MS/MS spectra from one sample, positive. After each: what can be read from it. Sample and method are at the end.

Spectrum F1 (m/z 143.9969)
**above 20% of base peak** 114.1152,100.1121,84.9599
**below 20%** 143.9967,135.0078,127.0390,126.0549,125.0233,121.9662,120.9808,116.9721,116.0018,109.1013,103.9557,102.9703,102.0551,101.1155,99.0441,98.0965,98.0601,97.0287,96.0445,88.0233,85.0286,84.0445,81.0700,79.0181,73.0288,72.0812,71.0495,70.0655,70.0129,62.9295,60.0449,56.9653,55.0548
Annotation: Likely inorganic or metal-containing ion. A better scan would help confirm this. Estimated probability 0.78. It comes off at 3.3 min.

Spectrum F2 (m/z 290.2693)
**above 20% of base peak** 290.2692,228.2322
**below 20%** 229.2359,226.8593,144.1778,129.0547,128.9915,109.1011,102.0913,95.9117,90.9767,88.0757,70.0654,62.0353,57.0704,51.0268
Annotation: Tentatively 2-[decyl-[2-(2-hydroxyethoxy)ethyl]amino]ethanol, CCCCCCCCCCN(CCO)CCOCCO or a related isomer (C16H35NO3, [M+H]+). Estimated probability 0.63. It comes off at 3.6 min.
Chance of each structure for C16H35NO3 [M+H]+: 2-[decyl-[2-(2-hydroxyethoxy)ethyl]amino]ethanol, CCCCCCCCCCN(CCO)CCOCCO (0.63) | other (0.37)
Peak assignments: 290.2692 C16H36NO3+ (precursor) | 228.2322 C14H30NO+ (C2H6O2 lost) | 109.1011 C8H13+ | 102.0913 C5H12NO+ | 88.0757 C4H10NO+ | 70.0654 C4H8N+ | 57.0704 C4H9+

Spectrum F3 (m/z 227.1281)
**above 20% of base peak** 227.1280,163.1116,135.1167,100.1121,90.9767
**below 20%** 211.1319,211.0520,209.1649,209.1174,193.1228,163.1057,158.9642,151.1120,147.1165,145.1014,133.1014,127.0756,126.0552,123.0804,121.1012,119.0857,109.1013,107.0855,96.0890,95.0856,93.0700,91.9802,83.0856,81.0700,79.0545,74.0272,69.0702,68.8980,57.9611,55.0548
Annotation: Likely formula C12H18O4 ([M+H]+, ion C12H19O4+). Much of the strong signal is not assigned to this ion. It comes off at 3.4 min.

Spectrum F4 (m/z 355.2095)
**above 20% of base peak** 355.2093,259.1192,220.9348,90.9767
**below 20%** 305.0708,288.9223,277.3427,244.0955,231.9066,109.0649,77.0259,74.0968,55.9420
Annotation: Small ions: 109.0649 C7H9O+, 74.0968 C4H12N+. It comes off at 3.5 min.

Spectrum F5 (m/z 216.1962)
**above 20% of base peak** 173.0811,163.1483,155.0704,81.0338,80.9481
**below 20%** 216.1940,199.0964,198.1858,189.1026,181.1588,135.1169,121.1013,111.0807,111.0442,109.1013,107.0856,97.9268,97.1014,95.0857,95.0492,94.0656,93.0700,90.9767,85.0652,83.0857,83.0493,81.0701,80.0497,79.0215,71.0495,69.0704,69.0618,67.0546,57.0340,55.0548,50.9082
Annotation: Likely formula C12H22O2 ([M+NH4]+, ion C12H26NO2+). It comes off at 3.4 min.

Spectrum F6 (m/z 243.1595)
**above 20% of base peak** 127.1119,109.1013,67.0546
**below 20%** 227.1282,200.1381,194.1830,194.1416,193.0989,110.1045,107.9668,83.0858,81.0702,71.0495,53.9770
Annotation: Likely formula C13H22O4 ([M+H]+, ion C13H23O4+). Estimated probability 0.84. It comes off at 3.4 min.
Peak assignments: 227.1282 C12H19O4+ (CH4 lost) | 127.1119 C8H15O+ | 109.1013 C8H13+ | 83.0858 C6H11+ | 81.0702 C6H9+ | 71.0495 C4H7O+ | 67.0546 C5H7+

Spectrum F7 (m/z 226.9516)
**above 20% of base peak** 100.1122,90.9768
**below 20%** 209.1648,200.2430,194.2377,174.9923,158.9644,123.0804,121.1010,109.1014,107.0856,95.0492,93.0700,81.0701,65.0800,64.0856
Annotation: Likely salt cluster ion: C3H3O6Na4+. Estimated probability 0.97. It comes off at 3.3 min.

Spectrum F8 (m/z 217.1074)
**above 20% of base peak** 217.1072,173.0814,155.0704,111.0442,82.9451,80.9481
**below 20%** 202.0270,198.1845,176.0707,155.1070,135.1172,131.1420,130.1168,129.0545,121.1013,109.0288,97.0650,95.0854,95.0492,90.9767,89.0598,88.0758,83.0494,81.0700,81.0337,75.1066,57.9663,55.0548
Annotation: Ion formula probably C10H17O5+. A better scan would help confirm this. Estimated probability 0.77. It comes off at 3.3 min.
Chance of each structure for C10H16O5 [M+H]+: Lactone G (AA-DEG), O=C1CCCCC(=O)OCCOCCO1 (0.15) | other (0.85)
Peak assignments: 217.1072 C10H17O5+ (precursor) | 173.0814 C8H13O4+ (C2H4O lost) | 155.1070 C9H15O2+ (CH2O3 lost) | 155.0704 C8H11O3+ (C2H6O2 lost) | 129.0545 C6H9O3+ (C4H8O2 lost) | 121.1013 C9H13+ (CH4O5 lost) | 111.0442 C6H7O2+ | 109.0288 C6H5O2+ | 97.0650 C6H9O+ | 95.0854 C7H11+ | 95.0492 C6H7O+ | 89.0598 C4H9O2+ | 83.0494 C5H7O+ | 81.0700 C6H9+ | 81.0337 C5H5O+ | 55.0548 C4H7+

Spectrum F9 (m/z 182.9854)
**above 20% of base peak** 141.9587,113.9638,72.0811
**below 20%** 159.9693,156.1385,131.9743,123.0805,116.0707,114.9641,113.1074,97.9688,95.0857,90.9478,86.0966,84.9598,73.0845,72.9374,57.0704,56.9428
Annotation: Likely iron adduct ion: FeC5H7N2O2+. Estimated probability 0.82. It comes off at 3.3 min.

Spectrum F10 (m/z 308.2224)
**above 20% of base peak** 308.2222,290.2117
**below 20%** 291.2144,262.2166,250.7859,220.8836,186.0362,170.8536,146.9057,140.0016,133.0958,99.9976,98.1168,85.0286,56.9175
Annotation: Likely formula C18H29NO3 ([M+H]+, ion C18H30NO3+). A better scan would help confirm this. Estimated probability 0.86. It comes off at 3.3 min.
Chance of each structure for C18H29NO3 [M+H]+: O=C(O)CC1(CN2CC3(CCCCC3)CC2=O)CCCCC1 (0.39) | O=C(O)C1CCC1C(=O)N1CCCC1CCC1CCCCC1 (0.03) | other (0.58)
Peak assignments: 308.2222 C18H30NO3+ (precursor) | 290.2117 C18H28NO2+ (H2O lost) | 262.2166 C17H28NO+ (CH2O2 lost) | 85.0286 C4H5O2+

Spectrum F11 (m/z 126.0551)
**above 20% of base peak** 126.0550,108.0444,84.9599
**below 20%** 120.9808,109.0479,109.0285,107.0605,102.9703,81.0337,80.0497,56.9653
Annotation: Likely formula C6H7NO2 ([M+H]+, ion C6H8NO2+). It comes off at 3.5 min.

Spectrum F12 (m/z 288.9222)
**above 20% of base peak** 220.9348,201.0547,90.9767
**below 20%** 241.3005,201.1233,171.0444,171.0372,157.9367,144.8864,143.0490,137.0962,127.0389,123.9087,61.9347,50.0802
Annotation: Likely inorganic or metal-containing ion. A better scan would help confirm this. Estimated probability 0.78. It comes off at 3.4 min.

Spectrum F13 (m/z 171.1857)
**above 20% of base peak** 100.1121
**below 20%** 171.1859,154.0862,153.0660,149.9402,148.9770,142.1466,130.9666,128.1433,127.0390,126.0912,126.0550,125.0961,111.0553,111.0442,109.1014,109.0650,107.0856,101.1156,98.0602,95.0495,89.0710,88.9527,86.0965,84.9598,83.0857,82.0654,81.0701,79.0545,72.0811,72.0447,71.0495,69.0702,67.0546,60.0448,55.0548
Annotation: Likely formula C10H22N2 ([M+H]+, ion C10H23N2+). Estimated probability 0.88. It comes off at 3.5 min.
Peak assignments: 171.1859 C10H23N2+ (precursor) | 100.1121 C6H14N+ (C4H9N lost) | 83.0857 C6H11+ (C4H12N2 lost) | 72.0811 C4H10N+ (C6H13N lost) | 67.0546 C5H7+ | 55.0548 C4H7+

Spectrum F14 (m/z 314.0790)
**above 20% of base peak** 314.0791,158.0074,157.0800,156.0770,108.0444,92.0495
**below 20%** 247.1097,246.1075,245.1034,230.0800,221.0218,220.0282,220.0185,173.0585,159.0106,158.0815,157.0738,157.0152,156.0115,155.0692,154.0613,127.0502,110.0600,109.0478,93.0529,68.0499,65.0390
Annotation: Small ions: 156.0770 C6H10N3O2+, 154.0613 C6H8N3O2+, 108.0444 C6H6NO+, 92.0495 C6H6N+, 68.0499 C4H6N+. It comes off at 3.2 min.

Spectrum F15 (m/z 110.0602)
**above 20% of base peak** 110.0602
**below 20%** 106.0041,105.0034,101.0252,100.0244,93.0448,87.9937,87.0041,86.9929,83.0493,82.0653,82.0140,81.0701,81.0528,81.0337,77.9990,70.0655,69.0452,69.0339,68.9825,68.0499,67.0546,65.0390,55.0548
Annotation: Ion formula probably C6H8NO+. A better scan would help confirm this. It comes off at 3.5 min.

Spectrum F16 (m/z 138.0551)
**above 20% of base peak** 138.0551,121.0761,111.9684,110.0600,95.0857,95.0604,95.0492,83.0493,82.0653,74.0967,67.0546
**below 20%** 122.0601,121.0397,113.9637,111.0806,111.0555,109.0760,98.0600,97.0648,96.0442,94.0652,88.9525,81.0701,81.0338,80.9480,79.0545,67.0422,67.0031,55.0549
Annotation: Ion formula C7H8NO2+; adduct and structure open. It comes off at 3.5 min.

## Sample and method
Species: Homo sapiens
Instrument: Q Exactive
Material: human milk
Tags: Human milk, Breastmilk
